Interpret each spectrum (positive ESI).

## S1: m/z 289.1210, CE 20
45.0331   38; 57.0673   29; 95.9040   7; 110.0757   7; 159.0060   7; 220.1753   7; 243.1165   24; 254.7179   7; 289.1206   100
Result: Precursor loses CH2O2 to 243.1165. Fragments with one fitting formula: 45.0331 C2H5O+. No formula scored well. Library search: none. Retention 18.0 min.

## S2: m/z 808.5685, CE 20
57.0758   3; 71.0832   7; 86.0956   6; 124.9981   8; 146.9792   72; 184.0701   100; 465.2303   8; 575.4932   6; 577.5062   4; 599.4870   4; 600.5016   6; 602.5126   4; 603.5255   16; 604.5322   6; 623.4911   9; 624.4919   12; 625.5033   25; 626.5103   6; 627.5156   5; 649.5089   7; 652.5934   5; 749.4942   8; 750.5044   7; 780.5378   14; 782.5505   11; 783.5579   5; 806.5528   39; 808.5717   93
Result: Best ion formula, uncertain: C44H84NNaO8P+. This ion alone may not settle the call. Retention 18.0 min.
Fragment ions: m/z 86.0956 C5H12N+ | m/z 750.5044 C40H74NNaO8P+ | m/z 808.5717 C44H84NNaO8P+ (precursor)

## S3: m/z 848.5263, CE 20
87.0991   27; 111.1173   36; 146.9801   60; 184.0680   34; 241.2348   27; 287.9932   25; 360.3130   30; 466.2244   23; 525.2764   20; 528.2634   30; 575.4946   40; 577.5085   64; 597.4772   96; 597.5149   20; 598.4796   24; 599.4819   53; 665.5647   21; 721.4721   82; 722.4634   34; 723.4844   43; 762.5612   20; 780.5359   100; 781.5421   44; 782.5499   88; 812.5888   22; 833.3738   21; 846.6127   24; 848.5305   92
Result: Fragments with one fitting formula: 111.1173 C8H15+. No formula scored well. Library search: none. Retention 18.0 min.

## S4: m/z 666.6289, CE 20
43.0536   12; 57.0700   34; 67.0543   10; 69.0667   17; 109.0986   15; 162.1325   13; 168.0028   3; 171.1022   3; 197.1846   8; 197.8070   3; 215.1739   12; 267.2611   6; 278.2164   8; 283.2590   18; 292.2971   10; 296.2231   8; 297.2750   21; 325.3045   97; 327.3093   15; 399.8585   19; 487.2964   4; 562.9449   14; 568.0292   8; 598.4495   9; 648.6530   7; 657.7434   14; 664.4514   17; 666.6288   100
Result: Best ion formula, uncertain: C42H84NO4+. A better scan would help confirm this. Much of the strong signal is not assigned to this ion. Retention 18.0 min.

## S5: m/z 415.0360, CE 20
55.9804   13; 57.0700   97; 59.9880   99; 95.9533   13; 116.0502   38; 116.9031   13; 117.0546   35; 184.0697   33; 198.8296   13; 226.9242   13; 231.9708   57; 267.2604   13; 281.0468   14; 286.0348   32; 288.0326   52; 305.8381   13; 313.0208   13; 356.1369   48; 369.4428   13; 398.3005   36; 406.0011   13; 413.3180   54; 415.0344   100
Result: Fragments with one fitting formula: 57.0700 C4H9+. Formula candidates: C14H17N4O5P2S+, score 0.09. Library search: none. The spectrum may be mixed. Retention 18.0 min.

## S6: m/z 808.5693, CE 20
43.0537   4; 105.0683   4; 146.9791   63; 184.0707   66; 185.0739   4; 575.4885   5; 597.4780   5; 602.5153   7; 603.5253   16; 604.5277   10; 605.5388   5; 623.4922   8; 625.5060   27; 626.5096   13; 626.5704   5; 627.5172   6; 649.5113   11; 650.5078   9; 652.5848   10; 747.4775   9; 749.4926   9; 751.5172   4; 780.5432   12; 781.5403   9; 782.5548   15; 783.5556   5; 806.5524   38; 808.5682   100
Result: Precursor loses C2H4 to 780.5432, C3H9N to 749.4926. Fragments with one fitting formula: 43.0537 C3H7+. No formula scored well. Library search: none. Retention 18.0 min.

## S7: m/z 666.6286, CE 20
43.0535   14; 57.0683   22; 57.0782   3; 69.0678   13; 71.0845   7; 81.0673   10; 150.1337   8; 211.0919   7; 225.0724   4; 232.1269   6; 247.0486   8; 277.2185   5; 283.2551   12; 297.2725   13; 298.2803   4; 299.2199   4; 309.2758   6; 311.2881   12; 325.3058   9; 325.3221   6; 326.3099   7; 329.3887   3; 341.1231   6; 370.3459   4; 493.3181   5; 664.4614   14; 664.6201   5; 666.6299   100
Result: Best ion formula, uncertain: C42H84NO4+. A better scan would help confirm this. Retention 18.1 min.

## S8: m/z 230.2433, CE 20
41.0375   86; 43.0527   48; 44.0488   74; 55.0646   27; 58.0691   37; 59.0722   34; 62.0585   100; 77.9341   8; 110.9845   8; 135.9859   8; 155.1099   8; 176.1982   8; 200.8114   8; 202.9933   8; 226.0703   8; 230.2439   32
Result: No formula scored well. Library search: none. Retention 18.1 min.

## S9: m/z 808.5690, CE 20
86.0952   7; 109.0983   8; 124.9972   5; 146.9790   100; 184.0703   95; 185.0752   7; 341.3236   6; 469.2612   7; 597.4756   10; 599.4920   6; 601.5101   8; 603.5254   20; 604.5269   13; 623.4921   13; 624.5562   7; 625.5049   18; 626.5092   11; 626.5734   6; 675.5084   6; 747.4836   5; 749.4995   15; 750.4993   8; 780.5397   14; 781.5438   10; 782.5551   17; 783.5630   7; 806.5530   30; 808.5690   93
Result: Best ion formula, uncertain: C44H84NNaO8P+. This ion alone may not settle the call. Retention 18.1 min.
Fragment ions: m/z 86.0952 C5H12N+ | m/z 749.4995 C41H75NaO8P+ | m/z 750.4993 C40H74NNaO8P+ | m/z 780.5397 C42H80NNaO8P+ | m/z 782.5551 C42H82NNaO8P+ | m/z 808.5690 C44H84NNaO8P+ (precursor)

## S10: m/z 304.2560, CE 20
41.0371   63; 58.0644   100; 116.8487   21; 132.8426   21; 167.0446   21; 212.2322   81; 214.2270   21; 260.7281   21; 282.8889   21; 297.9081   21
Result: Ion formula C18H35NNaO+; adduct and structure open. This ion alone may not settle the call. Retention 18.1 min.

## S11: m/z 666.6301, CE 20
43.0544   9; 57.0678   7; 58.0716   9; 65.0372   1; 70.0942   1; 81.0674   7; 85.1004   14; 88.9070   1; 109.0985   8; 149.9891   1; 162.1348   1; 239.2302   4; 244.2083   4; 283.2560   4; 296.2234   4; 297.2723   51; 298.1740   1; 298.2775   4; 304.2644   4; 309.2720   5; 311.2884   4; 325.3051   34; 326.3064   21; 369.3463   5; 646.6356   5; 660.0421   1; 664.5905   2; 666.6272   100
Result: Fragments with one fitting formula: 85.1004 C6H13+, 57.0678 C4H9+, 43.0544 C3H7+. No formula scored well. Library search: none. Retention 18.1 min.

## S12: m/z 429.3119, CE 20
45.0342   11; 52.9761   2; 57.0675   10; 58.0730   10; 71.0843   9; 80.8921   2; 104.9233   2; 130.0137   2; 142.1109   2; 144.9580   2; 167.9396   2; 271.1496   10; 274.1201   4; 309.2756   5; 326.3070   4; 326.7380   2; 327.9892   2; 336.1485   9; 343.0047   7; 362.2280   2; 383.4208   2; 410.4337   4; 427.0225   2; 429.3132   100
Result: Fragments with one fitting formula: 71.0843 C5H11+, 45.0342 C2H5O+. No formula scored well. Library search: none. Retention 18.1 min.

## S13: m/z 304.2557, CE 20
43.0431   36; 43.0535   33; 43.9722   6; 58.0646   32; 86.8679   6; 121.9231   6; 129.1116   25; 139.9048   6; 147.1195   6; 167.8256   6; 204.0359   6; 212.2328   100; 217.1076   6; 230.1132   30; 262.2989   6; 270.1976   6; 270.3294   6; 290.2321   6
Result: Best ion formula, uncertain: C18H35NNaO+. This ion alone may not settle the call. Retention 18.1 min.

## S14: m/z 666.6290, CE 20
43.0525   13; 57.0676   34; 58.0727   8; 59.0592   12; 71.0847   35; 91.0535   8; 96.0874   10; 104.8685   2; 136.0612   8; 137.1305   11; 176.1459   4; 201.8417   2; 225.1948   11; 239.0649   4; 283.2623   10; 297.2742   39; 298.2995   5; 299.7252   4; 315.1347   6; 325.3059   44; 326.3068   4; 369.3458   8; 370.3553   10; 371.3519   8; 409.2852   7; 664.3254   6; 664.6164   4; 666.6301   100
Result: Best ion formula, uncertain: C42H84NO4+. A better scan would help confirm this. Retention 18.1 min.
Fragment ions: m/z 43.0525 C3H7+ | m/z 71.0847 C5H11+ | m/z 91.0535 C7H7+ | m/z 137.1305 C10H17+ | m/z 283.2623 C18H35O2+ | m/z 297.2742 C19H37O2+ | m/z 325.3059 C21H41O2+ | m/z 371.3519 C23H47O3+ | m/z 666.6301 C42H84NO4+ (precursor)

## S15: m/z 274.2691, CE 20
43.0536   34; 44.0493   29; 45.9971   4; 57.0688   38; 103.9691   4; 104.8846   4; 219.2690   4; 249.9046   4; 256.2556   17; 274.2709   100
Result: Ion formula C16H36NO2+; adduct and structure open. A better scan would help confirm this. Retention 18.1 min.
Fragment ions: m/z 43.0536 C3H7+ | m/z 57.0688 C4H9+ | m/z 274.2709 C16H36NO2+ (precursor)

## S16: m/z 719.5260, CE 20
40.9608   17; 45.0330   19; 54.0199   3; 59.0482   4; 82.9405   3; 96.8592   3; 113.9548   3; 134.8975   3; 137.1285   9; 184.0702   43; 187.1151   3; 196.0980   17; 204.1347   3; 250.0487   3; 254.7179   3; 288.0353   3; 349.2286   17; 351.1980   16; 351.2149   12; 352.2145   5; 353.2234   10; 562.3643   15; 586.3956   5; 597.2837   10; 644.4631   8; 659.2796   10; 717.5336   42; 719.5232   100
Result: Fragments with one fitting formula: 59.0482 C3H7O+, 45.0330 C2H5O+. No formula scored well. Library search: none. Retention 18.1 min.

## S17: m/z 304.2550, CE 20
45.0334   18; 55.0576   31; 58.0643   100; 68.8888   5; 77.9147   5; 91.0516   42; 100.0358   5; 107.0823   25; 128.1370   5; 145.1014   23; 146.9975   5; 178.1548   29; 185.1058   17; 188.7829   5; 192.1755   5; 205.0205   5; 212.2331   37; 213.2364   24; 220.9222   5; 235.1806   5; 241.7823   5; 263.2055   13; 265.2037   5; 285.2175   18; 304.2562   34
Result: Fragments with one fitting formula: 58.0643 C3H8N+, 45.0334 C2H5O+. No formula scored well. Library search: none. Retention 18.1 min.

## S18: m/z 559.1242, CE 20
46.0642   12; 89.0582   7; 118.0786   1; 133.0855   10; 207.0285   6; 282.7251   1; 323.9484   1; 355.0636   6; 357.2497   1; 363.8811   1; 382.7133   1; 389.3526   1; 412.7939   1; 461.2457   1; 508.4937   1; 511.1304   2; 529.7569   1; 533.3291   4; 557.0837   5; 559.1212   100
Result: Fragments with one fitting formula: 89.0582 C4H9O2+, 46.0642 C2H8N+. Commonly read as 89.0582 (polyethylene glycol unit), though other structures fit. No formula scored well. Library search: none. Retention 18.1 min.

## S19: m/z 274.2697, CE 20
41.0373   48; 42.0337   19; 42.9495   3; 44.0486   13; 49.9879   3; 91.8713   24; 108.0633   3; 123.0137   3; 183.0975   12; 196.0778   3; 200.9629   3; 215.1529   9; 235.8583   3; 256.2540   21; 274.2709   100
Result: Ion formula C16H36NO2+; adduct and structure open. A better scan would help confirm this. Retention 18.1 min.
Fragment ions: m/z 41.0373 C3H5+ | m/z 274.2709 C16H36NO2+ (precursor)

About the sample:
Organism: Homo sapiens
Mass spectrometer: Bruker TIMS tof MS
Study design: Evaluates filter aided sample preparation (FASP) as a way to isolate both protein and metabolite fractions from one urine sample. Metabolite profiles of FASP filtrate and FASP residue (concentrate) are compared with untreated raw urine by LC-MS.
Material: urine
Extract: untreated raw urine
This injection: chromatography: Reversed phase; Bruker Intensity Solo 1.8 C18-2 (2.1 × 100 mm 1.8 μm 90 Å); factor: Metabolite peak Area
Dataset: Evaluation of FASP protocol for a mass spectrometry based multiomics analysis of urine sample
